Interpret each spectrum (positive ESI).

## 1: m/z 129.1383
>20% at m/z 112.1119 [C7H14N+ (NH3 lost)], 84.0808 [C5H10N+ (C2H7N lost)], 129.1384 [precursor], 84.0444.
5-20% at m/z 58.0655 [C3H8N+ (C4H9N lost)], 83.0604, 70.0653 [C4H8N+ (C3H9N lost)], 72.0810 [C4H10N+ (C3H7N lost)].
<5% at m/z 113.1153.
-> Ion C7H17N2+, likely [M+H]+ of C7H16N2; structure open. Confidence 0.90. It comes off at 15 s.
Chance of each structure for C7H16N2 [M+H]+: 3-pyrrolidin-1-ylpropan-1-amine, NCCCN1CCCC1, p=28% | 3-(butylideneamino)propan-1-amine, CCCC=NCCCN, p=4% | none of these, p=68%

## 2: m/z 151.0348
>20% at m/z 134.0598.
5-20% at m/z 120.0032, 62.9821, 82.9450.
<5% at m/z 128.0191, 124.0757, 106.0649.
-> Reads as magnesium adduct ion (MgC5H7N2O2+). This scan alone may not settle the call. Confidence 0.76. It comes off at 14 s.

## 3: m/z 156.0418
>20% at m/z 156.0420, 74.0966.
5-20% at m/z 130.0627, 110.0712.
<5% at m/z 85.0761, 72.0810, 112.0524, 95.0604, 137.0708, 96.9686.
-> Reads as inorganic or metal-containing ion. This scan alone may not settle the call. Confidence 0.77. It comes off at 15 s.

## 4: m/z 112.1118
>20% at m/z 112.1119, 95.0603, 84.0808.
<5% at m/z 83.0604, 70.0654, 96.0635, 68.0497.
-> Ion formula C7H14N+; adduct and structure open. Possibly formed in the source. It comes off at 14 s.

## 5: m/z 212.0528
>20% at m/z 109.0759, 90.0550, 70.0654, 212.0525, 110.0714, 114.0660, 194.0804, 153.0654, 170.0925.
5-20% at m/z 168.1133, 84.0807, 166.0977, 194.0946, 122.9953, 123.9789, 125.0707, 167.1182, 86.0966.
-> By mass alone: 90.0550 C3H8NO2+, 84.0807 C5H10N+, 70.0654 C4H8N+. Often a marker: 70.0654 (proline immonium); isomers are possible. It comes off at 22 s.

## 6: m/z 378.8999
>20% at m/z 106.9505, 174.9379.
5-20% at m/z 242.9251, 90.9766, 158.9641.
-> Reads as inorganic or metal-containing ion. Confidence 0.80. It comes off at 16 s.

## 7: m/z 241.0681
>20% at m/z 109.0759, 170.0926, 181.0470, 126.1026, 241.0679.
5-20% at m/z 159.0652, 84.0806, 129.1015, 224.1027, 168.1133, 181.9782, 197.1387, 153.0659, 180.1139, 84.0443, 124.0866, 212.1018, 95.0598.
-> Precursor loses C2H4O2 to 181.0470. By mass alone: 170.0926 C7H12N3O2+, 159.0652 C7H11O4+, 109.0759 C6H9N2+, 95.0598 C5H7N2+, 84.0443 C4H6NO+. It comes off at 20 s.

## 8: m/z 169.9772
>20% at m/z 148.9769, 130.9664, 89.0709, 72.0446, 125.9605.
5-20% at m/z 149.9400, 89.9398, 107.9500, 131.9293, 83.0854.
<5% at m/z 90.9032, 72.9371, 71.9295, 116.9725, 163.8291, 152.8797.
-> Reads as inorganic or metal-containing ion. Confidence 0.80. It comes off at 5 s.

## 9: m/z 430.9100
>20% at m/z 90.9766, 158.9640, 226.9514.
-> Reads as inorganic or metal-containing ion. Confidence 0.80. It comes off at 16 s.

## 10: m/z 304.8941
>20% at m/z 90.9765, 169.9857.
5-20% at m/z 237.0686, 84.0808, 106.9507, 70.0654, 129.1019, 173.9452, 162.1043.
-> Reads as inorganic or metal-containing ion. This scan alone may not settle the call. Confidence 0.77. It comes off at 14 s.

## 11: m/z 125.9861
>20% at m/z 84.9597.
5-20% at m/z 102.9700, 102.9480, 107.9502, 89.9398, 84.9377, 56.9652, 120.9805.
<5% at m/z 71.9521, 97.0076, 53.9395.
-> Reads as inorganic or metal-containing ion. Confidence 0.80. It comes off at 6 s.

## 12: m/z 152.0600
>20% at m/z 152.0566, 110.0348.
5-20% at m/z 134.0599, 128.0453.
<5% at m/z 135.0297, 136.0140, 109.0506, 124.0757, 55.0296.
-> Unknown. It comes off at 19 s.

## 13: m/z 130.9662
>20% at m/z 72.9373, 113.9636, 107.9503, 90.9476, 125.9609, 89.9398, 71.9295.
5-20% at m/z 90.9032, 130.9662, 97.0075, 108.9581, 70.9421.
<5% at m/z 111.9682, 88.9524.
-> Reads as inorganic or metal-containing ion. Confidence 0.80. It comes off at 3 s.

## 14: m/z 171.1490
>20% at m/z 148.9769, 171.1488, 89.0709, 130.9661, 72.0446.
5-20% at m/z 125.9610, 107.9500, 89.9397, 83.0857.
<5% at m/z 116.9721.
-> Tentative composition C9H19N2O+. Some main peaks are unassigned, so the spectrum may be mixed. It comes off at 4 s.

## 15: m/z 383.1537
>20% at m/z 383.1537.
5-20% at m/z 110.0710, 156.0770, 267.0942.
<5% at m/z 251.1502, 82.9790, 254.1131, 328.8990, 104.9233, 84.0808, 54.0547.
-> By mass alone: 156.0770 C6H10N3O2+, 110.0710 C5H8N3+, 84.0808 C5H10N+. Often a marker: 110.0710 (histidine immonium), 84.0808 (lysine or pipecolate immonium); isomers are possible. Formula candidates: C20H23N4O2S+ (score 0.40, explains 71%). It comes off at 21 s.

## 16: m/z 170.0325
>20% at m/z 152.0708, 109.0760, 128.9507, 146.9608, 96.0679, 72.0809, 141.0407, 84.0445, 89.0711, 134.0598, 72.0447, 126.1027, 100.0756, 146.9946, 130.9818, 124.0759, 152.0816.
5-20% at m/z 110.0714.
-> Reads as inorganic or metal-containing ion. This scan alone may not settle the call. Confidence 0.78. It comes off at 22 s.

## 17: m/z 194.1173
>20% at m/z 194.1172 [precursor], 135.0439 [C8H7O2+ (C3H9N lost)].
5-20% at m/z 58.0656 [C3H8N+].
<5% at m/z 107.0490 [C7H7O+ (C4H9NO lost)], 136.0473.
-> Tentatively (4-carboxyphenyl)methyl-trimethylazanium, C[N+](C)(C)Cc1ccc(C(=O)O)cc1 (C11H16NO2, [M]+). Confidence 0.58. It comes off at 5 s.
Chance of each structure for C11H16NO2 [M]+: (4-carboxyphenyl)methyl-trimethylazanium, C[N+](C)(C)Cc1ccc(C(=O)O)cc1, p=58% | (3-carboxyphenyl)methyl-trimethylazanium, C[N+](C)(C)Cc1cccc(C(=O)O)c1, p=6% | none of these, p=36%

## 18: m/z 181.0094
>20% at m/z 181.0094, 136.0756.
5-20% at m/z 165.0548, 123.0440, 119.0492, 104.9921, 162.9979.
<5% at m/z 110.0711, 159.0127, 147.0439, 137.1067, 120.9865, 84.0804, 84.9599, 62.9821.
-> Precursor loses H2O to 162.9979. It comes off at 19 s.

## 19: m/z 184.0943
>20% at m/z 125.0208 [C4H6NaO3+ (C3H9N lost)], 184.0956 [precursor], 138.0551.
5-20% at m/z 166.0491, 137.0797, 86.0967 [C5H12N+ (C2H3NaO3 lost)], 70.0658 [C4H8N+], 156.0660, 84.0813 [C5H10N+].
<5% at m/z 167.0811, 62.9822, 91.0546 [C7H7+ (H8NNaO3 lost)], 53.9166, 65.9615, 52.9259.
-> Tentatively Carnitine, C[N+](C)(C)CC(O)CC(=O)O (C7H15NO3, [M+Na]+). Confidence 0.56. It comes off at 20 s.
Chance of each structure for C7H16NO3 [M+Na]+: Carnitine, C[N+](C)(C)CC(O)CC(=O)O, p=56% | none of these, p=44%

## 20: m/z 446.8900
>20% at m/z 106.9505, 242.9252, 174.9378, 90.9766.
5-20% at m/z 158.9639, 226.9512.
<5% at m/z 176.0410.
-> Reads as inorganic or metal-containing ion. Confidence 0.80. It comes off at 16 s.

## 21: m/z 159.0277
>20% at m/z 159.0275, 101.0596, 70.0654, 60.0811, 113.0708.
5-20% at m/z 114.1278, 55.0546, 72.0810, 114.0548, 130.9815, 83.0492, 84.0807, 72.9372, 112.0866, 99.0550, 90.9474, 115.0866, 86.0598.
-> Tentative composition C5H4N4NaO+. Possibly formed in the source. Some main peaks are unassigned, so the spectrum may be mixed. It comes off at 22 s.

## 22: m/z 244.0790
>20% at m/z 244.0793 [precursor], 70.0653 [C4H8N+], 84.0808 [C5H10N+].
5-20% at m/z 226.0692 [C8H13NNaO5+ (H2O lost)], 129.1021, 86.0965 [C5H12N+], 100.0759 [C5H10NO+].
<5% at m/z 114.0913 [C6H12NO+], 130.0865 [C6H12NO2+], 147.1124, 72.0809 [C4H10N+], 110.0711, 84.0445 [C4H6NO+], 101.1074, 62.0657.
-> Ion C8H15NNaO6+, likely [M+Na]+ of C8H15NO6; structure open. This scan alone may not settle the call. Confidence 0.92. It comes off at 21 s.
Chance of each structure for C8H15NO6 [M+Na]+: N-Acetyl-D-Mannosamine, CC(=O)NC(C=O)C(O)C(O)C(O)CO, p=13% | N-acetylglucosamine, CC(=O)NC1C(O)OC(CO)C(O)C1O, p=6% | none of these, p=81%

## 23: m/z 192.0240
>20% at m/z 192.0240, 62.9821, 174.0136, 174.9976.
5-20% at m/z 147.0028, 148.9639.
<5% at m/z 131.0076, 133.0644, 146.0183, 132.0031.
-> Precursor loses NH3 to 174.9976, H2O to 174.0136, CH3NO to 147.0028, C5H7NO3 to 62.9821. It comes off at 18 s.

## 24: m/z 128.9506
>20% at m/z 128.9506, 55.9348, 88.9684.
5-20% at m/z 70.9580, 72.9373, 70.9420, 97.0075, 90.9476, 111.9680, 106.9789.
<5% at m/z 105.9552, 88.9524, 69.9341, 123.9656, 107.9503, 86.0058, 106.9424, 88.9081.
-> Reads as inorganic or metal-containing ion. Confidence 0.80. It comes off at 4 s.

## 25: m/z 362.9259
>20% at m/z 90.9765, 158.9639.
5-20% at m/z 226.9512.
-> Reads as salt cluster ion (C5H5O10Na6+). Confidence 0.94. It comes off at 16 s.

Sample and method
Organism or sample type: Rattus
Acquired on: Q Exactive
Preparation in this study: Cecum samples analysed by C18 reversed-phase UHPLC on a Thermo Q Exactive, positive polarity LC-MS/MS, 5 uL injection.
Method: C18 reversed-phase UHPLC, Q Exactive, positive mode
Material: cecum
Title: SEED - Rat Cecum
